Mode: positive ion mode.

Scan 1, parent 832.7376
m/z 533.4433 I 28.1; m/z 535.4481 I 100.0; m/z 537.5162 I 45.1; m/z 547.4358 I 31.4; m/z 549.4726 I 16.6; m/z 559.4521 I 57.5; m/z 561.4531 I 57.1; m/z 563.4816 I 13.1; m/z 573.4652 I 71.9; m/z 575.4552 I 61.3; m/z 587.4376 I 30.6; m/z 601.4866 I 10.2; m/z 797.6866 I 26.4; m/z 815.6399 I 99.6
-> Tentative composition C52H98NO6+. Much of the strong signal is not assigned to this ion. Eluted at 27.0 min.

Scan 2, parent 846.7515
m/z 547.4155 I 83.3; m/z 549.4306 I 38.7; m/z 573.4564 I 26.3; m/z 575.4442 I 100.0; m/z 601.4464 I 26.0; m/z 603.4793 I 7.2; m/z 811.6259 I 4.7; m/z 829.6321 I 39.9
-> Tentative composition C53H100NO6+. This scan alone may not settle the call. Much of the strong signal is not assigned to this ion. Eluted at 27.1 min.

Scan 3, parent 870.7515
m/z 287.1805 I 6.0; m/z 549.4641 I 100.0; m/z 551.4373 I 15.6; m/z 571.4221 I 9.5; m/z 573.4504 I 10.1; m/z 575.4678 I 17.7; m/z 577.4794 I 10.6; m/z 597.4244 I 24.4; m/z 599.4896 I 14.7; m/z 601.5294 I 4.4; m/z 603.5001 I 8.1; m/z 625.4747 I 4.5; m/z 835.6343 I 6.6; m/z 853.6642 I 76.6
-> Tentative composition C55H100NO6+. Much of the strong signal is not assigned to this ion. Eluted at 27.1 min.

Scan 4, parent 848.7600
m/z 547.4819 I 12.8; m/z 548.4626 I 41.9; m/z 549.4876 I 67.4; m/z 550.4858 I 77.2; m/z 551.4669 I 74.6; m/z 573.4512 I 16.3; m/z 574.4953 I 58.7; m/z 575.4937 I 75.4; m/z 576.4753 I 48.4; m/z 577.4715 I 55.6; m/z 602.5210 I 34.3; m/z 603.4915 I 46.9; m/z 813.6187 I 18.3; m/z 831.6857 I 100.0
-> Tentative composition C53H100NO6+. What was isolated is the M+2 isotope of that ion. Eluted at 27.1 min.

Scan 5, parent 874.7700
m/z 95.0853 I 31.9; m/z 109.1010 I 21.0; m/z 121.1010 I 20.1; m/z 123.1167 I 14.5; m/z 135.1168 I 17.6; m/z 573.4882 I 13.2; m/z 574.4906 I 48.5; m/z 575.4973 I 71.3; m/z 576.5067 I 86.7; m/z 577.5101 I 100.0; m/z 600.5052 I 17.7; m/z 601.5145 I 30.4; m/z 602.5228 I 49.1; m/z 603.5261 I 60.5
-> Tentative composition C55H102NO6+. What was isolated is the M+2 isotope of that ion. Eluted at 27.1 min.

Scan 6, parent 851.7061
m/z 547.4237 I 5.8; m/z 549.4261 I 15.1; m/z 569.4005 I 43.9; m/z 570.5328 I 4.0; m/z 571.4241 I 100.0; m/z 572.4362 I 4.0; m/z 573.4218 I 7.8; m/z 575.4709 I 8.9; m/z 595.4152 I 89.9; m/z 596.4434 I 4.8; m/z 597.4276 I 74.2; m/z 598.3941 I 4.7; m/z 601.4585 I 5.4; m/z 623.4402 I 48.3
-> Composition C53H96NaO6+; not identified further. This scan alone may not settle the call. Much of the strong signal is not assigned to this ion. Eluted at 27.2 min.

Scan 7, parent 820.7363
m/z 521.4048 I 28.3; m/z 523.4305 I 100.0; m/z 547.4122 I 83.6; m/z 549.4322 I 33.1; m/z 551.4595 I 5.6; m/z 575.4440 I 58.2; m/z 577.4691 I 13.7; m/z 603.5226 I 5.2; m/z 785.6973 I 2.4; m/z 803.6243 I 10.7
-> Tentative composition C51H98NO6+. Much of the strong signal is not assigned to this ion. Eluted at 27.2 min.

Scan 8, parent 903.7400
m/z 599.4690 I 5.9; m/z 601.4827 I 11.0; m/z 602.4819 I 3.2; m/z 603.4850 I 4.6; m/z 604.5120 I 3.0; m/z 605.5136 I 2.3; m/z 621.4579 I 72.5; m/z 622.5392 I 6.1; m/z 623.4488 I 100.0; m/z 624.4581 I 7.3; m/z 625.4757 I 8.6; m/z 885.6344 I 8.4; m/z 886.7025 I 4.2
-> Composition C57H100NaO6+; not identified further. This scan alone may not settle the call. Much of the strong signal is not assigned to this ion. Eluted at 27.2 min.

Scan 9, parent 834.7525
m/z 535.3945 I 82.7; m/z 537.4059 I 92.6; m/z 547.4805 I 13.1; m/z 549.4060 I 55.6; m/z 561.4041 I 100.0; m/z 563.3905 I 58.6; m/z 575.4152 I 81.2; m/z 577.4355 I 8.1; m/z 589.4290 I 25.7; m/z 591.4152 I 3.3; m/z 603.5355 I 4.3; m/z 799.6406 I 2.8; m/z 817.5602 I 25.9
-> Composition C52H100NO6+; not identified further. This scan alone may not settle the call. Much of the strong signal is not assigned to this ion. Eluted at 27.4 min.

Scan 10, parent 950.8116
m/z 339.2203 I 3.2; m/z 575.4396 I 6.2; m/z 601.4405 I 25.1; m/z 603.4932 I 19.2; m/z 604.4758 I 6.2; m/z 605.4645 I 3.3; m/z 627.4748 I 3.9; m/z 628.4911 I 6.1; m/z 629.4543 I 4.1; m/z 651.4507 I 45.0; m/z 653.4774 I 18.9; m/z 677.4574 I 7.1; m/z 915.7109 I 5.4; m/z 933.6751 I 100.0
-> Tentative composition C61H108NO6+. This scan alone may not settle the call. Much of the strong signal is not assigned to this ion. Eluted at 27.4 min.

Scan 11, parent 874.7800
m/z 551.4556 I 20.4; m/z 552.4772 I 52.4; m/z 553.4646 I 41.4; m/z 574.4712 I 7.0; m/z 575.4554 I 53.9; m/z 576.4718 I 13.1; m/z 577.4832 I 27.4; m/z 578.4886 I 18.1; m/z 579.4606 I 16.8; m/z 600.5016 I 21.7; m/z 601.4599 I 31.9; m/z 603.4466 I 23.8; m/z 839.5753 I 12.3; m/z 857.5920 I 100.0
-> Tentative composition C55H104NO6+. This scan alone may not settle the call. Eluted at 27.5 min.

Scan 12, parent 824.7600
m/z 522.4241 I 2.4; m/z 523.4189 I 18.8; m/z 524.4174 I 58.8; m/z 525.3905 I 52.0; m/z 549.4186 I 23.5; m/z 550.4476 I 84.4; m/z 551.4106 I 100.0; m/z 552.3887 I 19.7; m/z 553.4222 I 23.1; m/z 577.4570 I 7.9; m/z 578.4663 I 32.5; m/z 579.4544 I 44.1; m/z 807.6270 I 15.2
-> Tentative composition C51H100NO6+. What was isolated is the M+2 isotope of that ion. Eluted at 27.6 min.

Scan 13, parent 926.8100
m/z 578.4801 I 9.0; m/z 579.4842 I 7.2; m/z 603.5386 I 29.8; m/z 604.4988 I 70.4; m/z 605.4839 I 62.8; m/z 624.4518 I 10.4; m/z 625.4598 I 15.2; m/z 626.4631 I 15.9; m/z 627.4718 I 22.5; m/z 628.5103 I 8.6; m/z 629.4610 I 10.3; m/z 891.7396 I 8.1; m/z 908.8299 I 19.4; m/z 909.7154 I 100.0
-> Tentative composition C59H108NO6+. This scan alone may not settle the call. Much of the strong signal is not assigned to this ion. Eluted at 27.6 min.

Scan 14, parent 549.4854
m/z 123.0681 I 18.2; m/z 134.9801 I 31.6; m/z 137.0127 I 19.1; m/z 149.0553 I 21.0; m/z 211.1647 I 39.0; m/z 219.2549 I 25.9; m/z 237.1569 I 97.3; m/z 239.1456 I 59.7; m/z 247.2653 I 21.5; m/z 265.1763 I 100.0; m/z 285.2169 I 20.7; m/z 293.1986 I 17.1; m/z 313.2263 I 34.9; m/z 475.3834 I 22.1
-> Composition C35H65O4+; not identified further. This scan alone may not settle the call. Much of the strong signal is not assigned to this ion. Eluted at 27.6 min.

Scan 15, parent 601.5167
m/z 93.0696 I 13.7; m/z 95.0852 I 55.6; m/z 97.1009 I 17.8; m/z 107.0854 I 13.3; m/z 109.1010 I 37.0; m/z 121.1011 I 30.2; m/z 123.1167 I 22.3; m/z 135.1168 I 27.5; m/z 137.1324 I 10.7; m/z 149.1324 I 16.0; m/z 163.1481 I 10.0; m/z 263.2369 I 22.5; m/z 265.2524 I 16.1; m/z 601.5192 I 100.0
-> Tentative composition C39H69O4+. Estimated probability 0.85. Eluted at 27.6 min.
Annotated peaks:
- 601.5192: precursor
- 265.2524: C18H33O+
- 263.2369: C18H31O+
- 163.1481: C12H19+
- 149.1324: C11H17+
- 137.1324: C10H17+
- 135.1168: C10H15+
- 123.1167: C9H15+
- 121.1011: C9H13+
- 109.1010: C8H13+
- 107.0854: C8H11+
- 97.1009: C7H13+
- 95.0852: C7H11+
- 93.0696: C7H9+

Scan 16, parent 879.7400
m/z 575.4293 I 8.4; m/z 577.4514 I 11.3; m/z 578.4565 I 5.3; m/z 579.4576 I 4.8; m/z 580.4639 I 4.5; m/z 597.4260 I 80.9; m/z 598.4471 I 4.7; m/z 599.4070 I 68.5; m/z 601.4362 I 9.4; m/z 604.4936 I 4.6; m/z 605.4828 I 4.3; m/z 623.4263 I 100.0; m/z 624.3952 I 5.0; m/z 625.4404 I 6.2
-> Composition C55H100NaO6+; not identified further. This scan alone may not settle the call. Much of the strong signal is not assigned to this ion. Eluted at 27.7 min.

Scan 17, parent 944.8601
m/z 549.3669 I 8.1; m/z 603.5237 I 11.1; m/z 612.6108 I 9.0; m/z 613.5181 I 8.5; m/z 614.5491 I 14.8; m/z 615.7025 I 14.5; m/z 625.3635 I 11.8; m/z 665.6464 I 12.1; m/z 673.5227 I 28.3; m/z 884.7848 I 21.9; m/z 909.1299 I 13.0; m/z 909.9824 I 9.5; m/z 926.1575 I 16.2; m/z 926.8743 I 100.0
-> Tentative composition C60H114NO6+. Eluted at 27.7 min.

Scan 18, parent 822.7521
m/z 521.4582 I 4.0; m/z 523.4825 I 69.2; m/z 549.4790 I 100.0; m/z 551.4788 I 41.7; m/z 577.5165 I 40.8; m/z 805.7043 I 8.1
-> Tentative composition C51H100NO6+. This scan alone may not settle the call. Eluted at 27.7 min.

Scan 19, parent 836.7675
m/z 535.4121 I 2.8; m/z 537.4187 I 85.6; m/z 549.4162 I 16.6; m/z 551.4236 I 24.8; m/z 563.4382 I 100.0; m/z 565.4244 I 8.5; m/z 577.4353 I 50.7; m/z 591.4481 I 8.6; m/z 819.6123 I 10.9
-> Composition C52H102NO6+; not identified further. This scan alone may not settle the call. Much of the strong signal is not assigned to this ion. Eluted at 27.8 min.

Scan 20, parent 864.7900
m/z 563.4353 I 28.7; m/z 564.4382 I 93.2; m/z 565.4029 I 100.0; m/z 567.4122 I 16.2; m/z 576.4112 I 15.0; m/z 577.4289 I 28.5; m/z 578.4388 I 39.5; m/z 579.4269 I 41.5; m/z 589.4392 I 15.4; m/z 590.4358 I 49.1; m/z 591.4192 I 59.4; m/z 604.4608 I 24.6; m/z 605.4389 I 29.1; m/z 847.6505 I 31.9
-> Tentative composition C54H104NO6+. What was isolated is the M+2 isotope of that ion. Eluted at 27.8 min.

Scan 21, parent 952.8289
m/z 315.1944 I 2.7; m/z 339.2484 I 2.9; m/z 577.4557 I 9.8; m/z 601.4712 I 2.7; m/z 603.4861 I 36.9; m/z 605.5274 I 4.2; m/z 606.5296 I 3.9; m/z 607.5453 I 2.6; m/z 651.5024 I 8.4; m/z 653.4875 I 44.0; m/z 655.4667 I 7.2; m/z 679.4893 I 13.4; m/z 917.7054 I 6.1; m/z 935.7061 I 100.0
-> Tentative composition C61H110NO6+. Much of the strong signal is not assigned to this ion. Eluted at 27.9 min.

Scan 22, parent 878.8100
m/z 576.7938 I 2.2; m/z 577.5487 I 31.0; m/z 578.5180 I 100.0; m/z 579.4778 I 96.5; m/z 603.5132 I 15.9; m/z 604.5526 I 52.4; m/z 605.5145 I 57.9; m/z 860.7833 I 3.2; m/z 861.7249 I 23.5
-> Tentative composition C55H106NO6+. What was isolated is the M+2 isotope of that ion. Eluted at 28.0 min.

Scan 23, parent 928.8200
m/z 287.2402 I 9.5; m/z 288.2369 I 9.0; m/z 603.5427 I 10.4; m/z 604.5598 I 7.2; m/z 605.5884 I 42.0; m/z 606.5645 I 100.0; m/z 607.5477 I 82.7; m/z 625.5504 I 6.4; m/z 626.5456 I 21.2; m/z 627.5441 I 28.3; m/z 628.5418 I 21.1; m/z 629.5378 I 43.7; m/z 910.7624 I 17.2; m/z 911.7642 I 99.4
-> Composition C59H108NO6+; not identified further. What was isolated is the M+2 isotope of that ion. Eluted at 28.0 min.

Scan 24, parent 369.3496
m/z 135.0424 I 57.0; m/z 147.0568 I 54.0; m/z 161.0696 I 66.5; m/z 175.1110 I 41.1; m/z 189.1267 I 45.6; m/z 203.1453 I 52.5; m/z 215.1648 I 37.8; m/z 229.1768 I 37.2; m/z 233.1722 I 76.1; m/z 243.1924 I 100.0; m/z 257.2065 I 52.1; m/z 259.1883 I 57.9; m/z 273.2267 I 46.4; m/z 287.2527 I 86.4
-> Composition C27H45+; not identified further. This scan alone may not settle the call. Much of the strong signal is not assigned to this ion. Eluted at 28.1 min.

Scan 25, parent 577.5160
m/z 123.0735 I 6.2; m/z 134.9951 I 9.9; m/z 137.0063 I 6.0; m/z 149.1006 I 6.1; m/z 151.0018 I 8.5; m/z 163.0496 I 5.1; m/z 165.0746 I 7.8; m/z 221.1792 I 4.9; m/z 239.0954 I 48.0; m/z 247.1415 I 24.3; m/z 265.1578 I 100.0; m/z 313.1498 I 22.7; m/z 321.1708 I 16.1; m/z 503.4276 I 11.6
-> Composition C37H69O4+; not identified further. This scan alone may not settle the call. Eluted at 28.1 min.

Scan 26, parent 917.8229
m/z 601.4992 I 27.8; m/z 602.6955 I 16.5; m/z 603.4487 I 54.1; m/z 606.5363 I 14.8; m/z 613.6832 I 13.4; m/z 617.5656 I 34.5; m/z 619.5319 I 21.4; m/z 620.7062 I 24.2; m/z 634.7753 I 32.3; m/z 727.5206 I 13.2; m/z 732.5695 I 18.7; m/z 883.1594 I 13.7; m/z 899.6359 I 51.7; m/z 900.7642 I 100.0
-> Tentative composition C57H109N2O6+. Another ion of the same compound would help confirm this. Much of the strong signal is not assigned to this ion. Eluted at 28.1 min.

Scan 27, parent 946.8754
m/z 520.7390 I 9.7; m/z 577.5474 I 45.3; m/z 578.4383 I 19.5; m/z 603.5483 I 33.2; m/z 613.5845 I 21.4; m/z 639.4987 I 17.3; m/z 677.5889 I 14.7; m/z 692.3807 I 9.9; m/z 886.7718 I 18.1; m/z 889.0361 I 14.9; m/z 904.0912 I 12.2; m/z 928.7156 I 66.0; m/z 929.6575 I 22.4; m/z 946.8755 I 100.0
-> Tentative composition C60H116NO6+. Eluted at 28.1 min.

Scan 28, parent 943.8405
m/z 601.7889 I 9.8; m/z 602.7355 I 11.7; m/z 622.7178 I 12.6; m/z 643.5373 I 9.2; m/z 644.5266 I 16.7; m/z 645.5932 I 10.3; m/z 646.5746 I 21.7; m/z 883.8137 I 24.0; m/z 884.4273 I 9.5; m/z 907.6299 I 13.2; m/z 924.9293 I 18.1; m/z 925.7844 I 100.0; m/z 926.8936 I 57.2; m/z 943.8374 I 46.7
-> Tentative composition C59H111N2O6+. Another ion of the same compound would help confirm this. Eluted at 28.1 min.

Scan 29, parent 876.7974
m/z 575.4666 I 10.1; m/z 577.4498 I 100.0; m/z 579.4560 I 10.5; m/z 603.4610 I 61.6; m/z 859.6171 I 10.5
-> Composition C55H106NO6+; not identified further. This scan alone may not settle the call. Much of the strong signal is not assigned to this ion. Eluted at 28.2 min.

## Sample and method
Mass spectrometer: LTQ Velos ETD
Sample: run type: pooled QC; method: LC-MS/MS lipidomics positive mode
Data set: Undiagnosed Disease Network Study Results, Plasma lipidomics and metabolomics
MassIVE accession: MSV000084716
